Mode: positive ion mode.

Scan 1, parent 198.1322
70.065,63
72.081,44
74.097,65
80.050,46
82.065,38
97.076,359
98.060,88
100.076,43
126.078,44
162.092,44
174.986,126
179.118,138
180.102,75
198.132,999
Ion formula probably C10H17N2O2+. What was isolated is the M+1 isotope of that ion. Elutes at 0.6 min.

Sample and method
Species: Homo sapiens
Mass spectrometer: Q Exactive
Extract: 80% methanol
Material: saliva
Time: 19:00 h
Data set: SEED - Saliva Dataset
